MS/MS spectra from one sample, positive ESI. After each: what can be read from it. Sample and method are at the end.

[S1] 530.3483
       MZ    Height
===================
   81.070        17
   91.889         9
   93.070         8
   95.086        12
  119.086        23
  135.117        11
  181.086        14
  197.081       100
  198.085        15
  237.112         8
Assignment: Ion formula probably C31H48NO6+. RT 6.8 min.
Peaks: 237.112 C13H17O4+; 197.081 C10H13O4+; 181.086 C10H13O3+; 135.117 C10H15+; 119.086 C9H11+; 95.086 C7H11+; 93.070 C7H9+; 81.070 C6H9+

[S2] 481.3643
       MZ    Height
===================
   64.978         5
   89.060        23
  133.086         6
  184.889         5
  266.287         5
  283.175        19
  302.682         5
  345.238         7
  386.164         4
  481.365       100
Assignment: Small ions: 133.086 C6H13O3+, 89.060 C4H9O2+. Formula: undetermined. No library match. RT 6.8 min.

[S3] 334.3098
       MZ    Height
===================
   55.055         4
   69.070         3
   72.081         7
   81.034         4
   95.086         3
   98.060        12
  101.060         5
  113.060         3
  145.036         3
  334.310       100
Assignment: Small ions: 113.060 C6H9O2+, 101.060 C5H9O2+, 98.060 C5H8NO+, 95.086 C7H11+, 81.034 C5H5O+, 72.081 C4H10N+, 69.070 C5H9+, 55.055 C4H7+. Formula: undetermined. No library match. RT 7.5 min.

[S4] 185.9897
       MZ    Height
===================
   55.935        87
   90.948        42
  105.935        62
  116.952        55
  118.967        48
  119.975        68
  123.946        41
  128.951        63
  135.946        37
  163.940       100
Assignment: Reads as inorganic or metal-containing ion. RT 8.5 min.

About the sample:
Sample origin: Homo sapiens
MS platform: Q Exactive
Material: stool
Method: positive mode, Q Exactive
Clinical group: schizophrenia
Data set: Schizophrenia and aging study
Accession: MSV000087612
